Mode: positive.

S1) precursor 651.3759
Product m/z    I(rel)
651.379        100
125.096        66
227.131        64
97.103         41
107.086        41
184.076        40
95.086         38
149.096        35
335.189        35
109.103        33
Low-mass fragments fit 149.096 C10H13O+, 107.086 C8H11+, 95.086 C7H11+. Formula: undetermined. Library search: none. Elutes at 4.6 min.

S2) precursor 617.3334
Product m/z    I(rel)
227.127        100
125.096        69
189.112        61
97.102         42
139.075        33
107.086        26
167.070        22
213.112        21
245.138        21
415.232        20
Low-mass fragments fit 107.086 C8H11+, 97.102 C7H13+. Ranked ion formulas (unconfirmed): C34H49O10+ (96% of fragment height). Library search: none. Elutes at 4.5 min.

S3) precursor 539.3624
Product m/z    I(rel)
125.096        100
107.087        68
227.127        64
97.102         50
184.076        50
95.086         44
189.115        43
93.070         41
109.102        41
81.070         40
Low-mass fragments fit 109.102 C8H13+, 97.102 C7H13+, 95.086 C7H11+, 93.070 C7H9+, 81.070 C6H9+. Formula: undetermined. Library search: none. Elutes at 4.5 min.

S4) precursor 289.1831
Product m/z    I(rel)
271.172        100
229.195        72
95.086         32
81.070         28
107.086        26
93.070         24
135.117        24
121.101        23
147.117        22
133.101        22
Losses from the precursor: H2O to 271.172. Low-mass fragments fit 95.086 C7H11+, 81.070 C6H9+. Formula: undetermined. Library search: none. Elutes at 4.2 min.

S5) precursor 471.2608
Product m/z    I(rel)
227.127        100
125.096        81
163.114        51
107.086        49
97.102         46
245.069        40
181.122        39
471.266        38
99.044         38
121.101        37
C24H39O9+; most likely C24H38O9 as [M+H]+. No structure assigned. Confidence 0.79. Elutes at 4.1 min.
Fragment ions: 97.102 C7H13+ | 99.044 C5H7O2+ | 107.086 C8H11+ | 181.122 C11H17O2+ | 227.127 C12H19O4+

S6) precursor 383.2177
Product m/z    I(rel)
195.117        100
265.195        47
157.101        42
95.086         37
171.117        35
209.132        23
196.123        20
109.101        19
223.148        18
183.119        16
Low-mass fragments fit 171.117 C13H15+, 157.101 C12H13+, 109.101 C8H13+, 95.086 C7H11+. Formula: undetermined. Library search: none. Elutes at 4.4 min.

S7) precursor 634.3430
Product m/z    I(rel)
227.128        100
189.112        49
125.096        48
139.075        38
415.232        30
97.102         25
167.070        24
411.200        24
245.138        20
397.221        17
Best ion formula, uncertain: C30H52NO13+. Confidence 0.69. Elutes at 4.5 min.
Fragment ions: 97.102 C7H13+ | 139.075 C8H11O2+ | 167.070 C9H11O3+ | 189.112 C9H17O4+ | 227.128 C12H19O4+ | 245.138 C12H21O5+ | 397.221 C21H33O7+ | 415.232 C21H35O8+

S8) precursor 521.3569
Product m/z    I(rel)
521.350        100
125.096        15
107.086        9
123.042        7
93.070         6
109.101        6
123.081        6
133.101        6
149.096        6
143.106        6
Low-mass fragments fit 149.096 C10H13O+, 133.101 C10H13+, 109.101 C8H13+, 107.086 C8H11+, 93.070 C7H9+. Formula: undetermined. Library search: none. Elutes at 4.2 min.

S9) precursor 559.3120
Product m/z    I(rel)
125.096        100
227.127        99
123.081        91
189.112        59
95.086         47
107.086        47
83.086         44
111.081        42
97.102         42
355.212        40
Ranked ion formulas (unconfirmed): C28H47O11+ (83% of fragment height); C29H43N4O7+ (87% of fragment height). The first would be C28H46O11 as [M+H]+. If C28H47O11+: assigned ions: 355.212 C19H31O6+, 227.127 C12H19O4+, 189.112 C9H17O4+, 111.081 C7H11O+, 107.086 C8H11+, 97.102 C7H13+, 95.086 C7H11+, 83.086 C6H11+. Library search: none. Elutes at 4.5 min.

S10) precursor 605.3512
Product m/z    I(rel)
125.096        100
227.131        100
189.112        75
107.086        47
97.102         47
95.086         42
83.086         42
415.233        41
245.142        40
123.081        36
C30H53O12+; most likely C30H52O12 as [M+H]+. No structure assigned. Confidence 0.81. Elutes at 4.5 min.
Fragment ions: 83.086 C6H11+ | 95.086 C7H11+ | 97.102 C7H13+ | 107.086 C8H11+ | 189.112 C9H17O4+ | 415.233 C21H35O8+

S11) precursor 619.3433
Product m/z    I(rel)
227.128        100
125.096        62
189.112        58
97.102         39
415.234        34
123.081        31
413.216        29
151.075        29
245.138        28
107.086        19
Best ion formula, uncertain: C29H51N2O12+. Another ion of the same compound would help confirm this. Confidence 0.73. Elutes at 4.4 min.
Fragment ions: 97.102 C7H13+ | 107.086 C8H11+ | 151.075 C9H11O2+ | 189.112 C9H17O4+ | 227.128 C12H19O4+ | 245.138 C12H21O5+ | 413.216 C21H33O8+ | 415.234 C21H35O8+

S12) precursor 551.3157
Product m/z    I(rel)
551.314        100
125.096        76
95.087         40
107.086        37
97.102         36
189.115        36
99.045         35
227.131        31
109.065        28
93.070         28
Low-mass fragments fit 109.065 C7H9O+, 107.086 C8H11+, 97.102 C7H13+, 93.070 C7H9+. Formula: undetermined. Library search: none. Elutes at 4.6 min.

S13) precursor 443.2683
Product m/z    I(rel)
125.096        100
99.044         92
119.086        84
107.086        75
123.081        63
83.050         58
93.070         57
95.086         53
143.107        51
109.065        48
Low-mass fragments fit 143.107 C8H15O2+, 119.086 C9H11+, 109.065 C7H9O+, 107.086 C8H11+, 99.044 C5H7O2+, 95.086 C7H11+, 93.070 C7H9+, 83.050 C5H7O+. Ranked ion formulas (unconfirmed): C29H35N2O2+ (100% of fragment height). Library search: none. Elutes at 3.9 min.

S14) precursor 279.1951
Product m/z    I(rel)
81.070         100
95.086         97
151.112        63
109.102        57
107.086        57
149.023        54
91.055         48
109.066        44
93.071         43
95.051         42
Low-mass fragments fit 151.112 C10H15O+, 109.102 C8H13+, 107.086 C8H11+, 95.086 C7H11+, 91.055 C7H7+, 81.070 C6H9+. Often a marker: 91.055 (benzyl or tropylium); isomers are possible. Ranked ion formulas (unconfirmed): C17H27O3+ (60% of fragment height). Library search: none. Elutes at 4.5 min.

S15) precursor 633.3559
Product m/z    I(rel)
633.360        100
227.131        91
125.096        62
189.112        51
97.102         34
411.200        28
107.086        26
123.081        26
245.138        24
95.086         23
Low-mass fragments fit 107.086 C8H11+, 97.102 C7H13+, 95.086 C7H11+. Formula: undetermined. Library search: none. Elutes at 4.3 min.

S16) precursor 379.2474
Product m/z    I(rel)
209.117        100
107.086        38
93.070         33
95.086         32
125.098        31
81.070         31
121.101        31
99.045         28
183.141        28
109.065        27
C22H35O5+; most likely C22H34O5 as [M+H]+. No structure assigned. Confidence 0.76. Elutes at 4.3 min.
Fragment ions: 81.070 C6H9+ | 93.070 C7H9+ | 95.086 C7H11+ | 99.045 C5H7O2+ | 107.086 C8H11+ | 109.065 C7H9O+ | 209.117 C12H17O3+

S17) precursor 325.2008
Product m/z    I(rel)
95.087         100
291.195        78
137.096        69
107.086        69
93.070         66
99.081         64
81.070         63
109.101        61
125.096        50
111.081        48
C18H29O5+; most likely C18H28O5 as [M+H]+. No structure assigned. Confidence 0.86. Elutes at 4.6 min.
Fragment ions: 81.070 C6H9+ | 93.070 C7H9+ | 99.081 C6H11O+ | 107.086 C8H11+ | 109.101 C8H13+ | 111.081 C7H11O+ | 137.096 C9H13O+
Possible structures for C18H28O5 [M+H]+ (probability): 0.09 Hymeglusin, CC(=CC(=O)O)C=C(C)CC(C)CCCCC1OC(=O)C1CO | 0.05 CC12CC3OCCCC3OC1CC1OC3CCCOC3CC1O2 | 0.86 none of these

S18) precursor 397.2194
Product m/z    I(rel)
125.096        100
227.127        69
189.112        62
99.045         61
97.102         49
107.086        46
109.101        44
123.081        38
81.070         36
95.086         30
Low-mass fragments fit 109.101 C8H13+, 107.086 C8H11+, 99.045 C5H7O2+, 97.102 C7H13+, 95.086 C7H11+, 81.070 C6H9+. Ranked ion formulas (unconfirmed): C19H34NaO7+ (96% of fragment height). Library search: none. Elutes at 4.1 min.

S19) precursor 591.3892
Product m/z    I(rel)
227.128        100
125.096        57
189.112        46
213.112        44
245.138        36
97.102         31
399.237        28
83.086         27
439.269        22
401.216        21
Ranked ion formulas (unconfirmed): C34H55O8+ (95% of fragment height). The first would be C34H54O8 as [M+H]+. If C34H55O8+: assigned ions: 439.269 C24H39O7+, 399.237 C21H35O7+, 245.138 C12H21O5+, 227.128 C12H19O4+, 213.112 C11H17O4+, 189.112 C9H17O4+, 97.102 C7H13+, 83.086 C6H11+. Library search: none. Elutes at 4.5 min.

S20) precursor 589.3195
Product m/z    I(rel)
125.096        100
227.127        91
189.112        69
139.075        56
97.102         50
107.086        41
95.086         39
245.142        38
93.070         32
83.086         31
Best ion formula, uncertain: C29H49O12+. Another ion of the same compound would help confirm this. Confidence 0.60. Elutes at 4.4 min.
Fragment ions: 83.086 C6H11+ | 93.070 C7H9+ | 95.086 C7H11+ | 97.102 C7H13+ | 107.086 C8H11+ | 139.075 C8H11O2+ | 189.112 C9H17O4+ | 227.127 C12H19O4+

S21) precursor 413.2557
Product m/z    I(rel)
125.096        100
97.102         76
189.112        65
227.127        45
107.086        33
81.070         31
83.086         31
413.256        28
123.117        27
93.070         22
Best ion formula, uncertain: C22H37O7+. Confidence 0.64. Elutes at 4.5 min.
Fragment ions: 81.070 C6H9+ | 83.086 C6H11+ | 93.070 C7H9+ | 97.102 C7H13+ | 107.086 C8H11+ | 123.117 C9H15+ | 189.112 C9H17O4+ | 227.127 C12H19O4+ | 413.256 precursor

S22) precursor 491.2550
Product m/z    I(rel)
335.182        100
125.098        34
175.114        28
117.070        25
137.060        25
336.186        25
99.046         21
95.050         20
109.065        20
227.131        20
Low-mass fragments fit 117.070 C9H9+, 109.065 C7H9O+, 95.050 C6H7O+. Formula: undetermined. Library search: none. Elutes at 3.9 min.

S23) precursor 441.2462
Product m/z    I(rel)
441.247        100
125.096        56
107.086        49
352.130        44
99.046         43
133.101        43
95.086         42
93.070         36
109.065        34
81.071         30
Low-mass fragments fit 133.101 C10H13+, 109.065 C7H9O+, 107.086 C8H11+, 95.086 C7H11+, 93.070 C7H9+, 81.071 C6H9+. Formula: undetermined. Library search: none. Elutes at 4.1 min.

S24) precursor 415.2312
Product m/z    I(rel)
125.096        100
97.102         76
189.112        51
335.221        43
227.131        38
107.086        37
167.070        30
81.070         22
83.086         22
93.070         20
Best ion formula, uncertain: C21H35O8+. A better scan would help confirm this. Confidence 0.89. Elutes at 4.4 min.
Fragment ions: 81.070 C6H9+ | 83.086 C6H11+ | 93.070 C7H9+ | 97.102 C7H13+ | 107.086 C8H11+ | 167.070 C9H11O3+ | 189.112 C9H17O4+ | 335.221 C20H31O4+

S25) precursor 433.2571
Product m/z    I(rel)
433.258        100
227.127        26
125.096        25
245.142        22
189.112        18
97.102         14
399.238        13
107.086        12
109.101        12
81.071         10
Low-mass fragments fit 109.101 C8H13+, 107.086 C8H11+, 97.102 C7H13+. Formula: undetermined. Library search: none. Elutes at 4.5 min.

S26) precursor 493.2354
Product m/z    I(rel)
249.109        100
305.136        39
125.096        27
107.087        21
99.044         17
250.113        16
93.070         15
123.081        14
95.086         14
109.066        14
Low-mass fragments fit 99.044 C5H7O2+, 95.086 C7H11+, 93.070 C7H9+. Formula: undetermined. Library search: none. Elutes at 4.4 min.

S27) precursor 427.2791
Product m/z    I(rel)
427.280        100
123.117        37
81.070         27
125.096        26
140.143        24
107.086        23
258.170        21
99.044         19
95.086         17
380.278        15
Low-mass fragments fit 140.143 C9H18N+, 123.117 C9H15+, 107.086 C8H11+, 99.044 C5H7O2+, 95.086 C7H11+, 81.070 C6H9+. Ranked ion formulas (unconfirmed): C22H39N2O6+ (79% of fragment height). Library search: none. Elutes at 4.0 min.

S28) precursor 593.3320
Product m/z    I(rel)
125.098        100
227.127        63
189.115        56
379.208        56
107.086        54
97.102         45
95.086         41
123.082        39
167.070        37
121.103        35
Low-mass fragments fit 107.086 C8H11+, 97.102 C7H13+, 95.086 C7H11+. Formula: undetermined. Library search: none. Elutes at 4.1 min.

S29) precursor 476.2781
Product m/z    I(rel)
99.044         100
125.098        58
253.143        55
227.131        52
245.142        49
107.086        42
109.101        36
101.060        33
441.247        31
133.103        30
Low-mass fragments fit 109.101 C8H13+, 107.086 C8H11+, 101.060 C5H9O2+, 99.044 C5H7O2+. Formula: undetermined. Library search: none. Elutes at 4.5 min.

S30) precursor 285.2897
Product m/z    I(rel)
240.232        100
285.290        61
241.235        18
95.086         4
[M+H]+ of C17H36N2O; probably N-[3-(Dimethylamino)propyl]dodecanamide, CCCCCCCCCCCC(=O)NCCCN(C)C or a near isomer. Likely class: Fatty Acyls. Confidence 0.88. Elutes at 4.5 min.
Fragment ions: 95.086 C7H11+ | 240.232 C15H30NO+ | 285.290 precursor
Possible structures for C17H36N2O [M+H]+ (probability): 0.88 N-[3-(Dimethylamino)propyl]dodecanamide, CCCCCCCCCCCC(=O)NCCCN(C)C | 0.12 none of these

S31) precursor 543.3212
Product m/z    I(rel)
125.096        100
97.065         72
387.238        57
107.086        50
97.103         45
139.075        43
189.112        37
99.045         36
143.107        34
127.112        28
Low-mass fragments fit 143.107 C8H15O2+, 127.112 C8H15O+, 107.086 C8H11+, 99.045 C5H7O2+, 97.065 C6H9O+. Formula: undetermined. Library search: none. Elutes at 4.2 min.

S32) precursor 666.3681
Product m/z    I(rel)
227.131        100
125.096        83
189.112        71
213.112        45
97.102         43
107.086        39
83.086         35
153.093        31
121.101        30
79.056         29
Best ion formula, uncertain: C31H56NO14+. Confidence 0.79. Elutes at 4.3 min.
Fragment ions: 83.086 C6H11+ | 97.102 C7H13+ | 107.086 C8H11+ | 189.112 C9H17O4+ | 213.112 C11H17O4+ | 227.131 C15H17NO+•

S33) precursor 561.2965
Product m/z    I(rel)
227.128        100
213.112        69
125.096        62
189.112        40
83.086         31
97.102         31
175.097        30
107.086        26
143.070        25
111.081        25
Low-mass fragments fit 143.070 C7H11O3+, 111.081 C7H11O+, 107.086 C8H11+, 97.102 C7H13+, 83.086 C6H11+. Formula: undetermined. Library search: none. Elutes at 4.4 min.

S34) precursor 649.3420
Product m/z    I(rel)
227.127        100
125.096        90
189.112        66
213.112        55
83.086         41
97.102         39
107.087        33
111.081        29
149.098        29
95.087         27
Best ion formula, uncertain: C31H53O14+. Another ion of the same compound would help confirm this. Confidence 0.77. Elutes at 4.3 min.
Fragment ions: 83.086 C6H11+ | 97.102 C7H13+ | 111.081 C7H11O+ | 189.112 C9H17O4+ | 213.112 C11H17O4+ | 227.127 C12H19O4+

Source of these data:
Source: Homo sapiens
Acquired on: Q Exactive
Study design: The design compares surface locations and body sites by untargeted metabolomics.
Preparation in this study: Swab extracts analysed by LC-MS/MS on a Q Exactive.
Area: right
Material: skin swab
Project: MS Human habitat Group 3
